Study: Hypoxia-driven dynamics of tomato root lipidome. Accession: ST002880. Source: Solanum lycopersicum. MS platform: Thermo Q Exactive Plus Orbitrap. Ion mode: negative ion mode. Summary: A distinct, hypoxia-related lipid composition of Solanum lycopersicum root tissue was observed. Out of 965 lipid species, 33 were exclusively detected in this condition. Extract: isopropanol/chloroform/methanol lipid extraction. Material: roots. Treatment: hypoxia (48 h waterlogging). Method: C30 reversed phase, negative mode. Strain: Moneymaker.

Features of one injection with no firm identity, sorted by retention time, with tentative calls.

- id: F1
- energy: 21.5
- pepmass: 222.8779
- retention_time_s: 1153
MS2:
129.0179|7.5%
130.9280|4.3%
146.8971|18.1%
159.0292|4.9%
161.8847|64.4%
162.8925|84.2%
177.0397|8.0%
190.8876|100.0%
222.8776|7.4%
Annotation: Reads as inorganic or metal-containing ion.

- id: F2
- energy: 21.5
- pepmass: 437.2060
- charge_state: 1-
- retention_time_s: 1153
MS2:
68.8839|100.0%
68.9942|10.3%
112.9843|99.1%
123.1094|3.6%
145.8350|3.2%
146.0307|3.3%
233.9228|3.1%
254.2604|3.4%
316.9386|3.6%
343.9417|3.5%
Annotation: Ion formula probably C23H30N2NaO5-. Another ion of the same compound would help confirm this. Much of the strong signal is not assigned to this ion.

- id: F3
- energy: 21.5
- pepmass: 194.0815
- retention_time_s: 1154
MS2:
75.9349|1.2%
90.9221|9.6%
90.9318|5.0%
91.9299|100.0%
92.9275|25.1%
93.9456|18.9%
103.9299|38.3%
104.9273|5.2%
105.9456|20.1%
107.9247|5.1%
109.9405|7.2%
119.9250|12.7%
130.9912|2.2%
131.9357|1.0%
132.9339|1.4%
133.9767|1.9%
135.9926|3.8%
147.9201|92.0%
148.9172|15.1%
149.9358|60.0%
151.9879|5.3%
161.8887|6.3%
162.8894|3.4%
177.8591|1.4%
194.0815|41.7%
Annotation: Reads as inorganic or metal-containing ion. The spectrum may be mixed.

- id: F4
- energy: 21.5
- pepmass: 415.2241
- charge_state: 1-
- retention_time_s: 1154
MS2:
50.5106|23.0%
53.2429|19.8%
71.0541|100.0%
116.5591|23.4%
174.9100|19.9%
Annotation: Ion formula probably C23H31N2O5-. Another ion of the same compound would help confirm this. Much of the strong signal is not assigned to this ion.

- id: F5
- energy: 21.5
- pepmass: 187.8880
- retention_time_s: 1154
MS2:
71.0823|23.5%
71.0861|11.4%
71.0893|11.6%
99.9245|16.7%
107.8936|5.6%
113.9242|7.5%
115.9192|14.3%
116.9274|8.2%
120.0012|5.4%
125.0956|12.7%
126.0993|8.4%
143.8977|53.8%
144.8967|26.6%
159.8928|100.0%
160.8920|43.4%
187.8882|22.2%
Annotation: Reads as inorganic or metal-containing ion.

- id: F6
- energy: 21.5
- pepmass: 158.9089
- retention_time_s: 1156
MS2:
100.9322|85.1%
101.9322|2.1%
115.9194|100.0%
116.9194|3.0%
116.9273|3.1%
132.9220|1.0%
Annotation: Reads as inorganic or metal-containing ion. The spectrum may be mixed.

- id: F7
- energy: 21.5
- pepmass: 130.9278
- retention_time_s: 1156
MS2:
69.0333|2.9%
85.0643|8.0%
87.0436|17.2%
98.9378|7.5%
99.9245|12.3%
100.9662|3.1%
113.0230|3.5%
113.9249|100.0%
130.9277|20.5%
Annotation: Reads as inorganic or metal-containing ion.

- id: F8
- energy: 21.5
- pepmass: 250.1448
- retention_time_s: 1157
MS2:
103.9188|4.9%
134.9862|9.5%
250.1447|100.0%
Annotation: Reads as inorganic or metal-containing ion. A better scan would help confirm this.
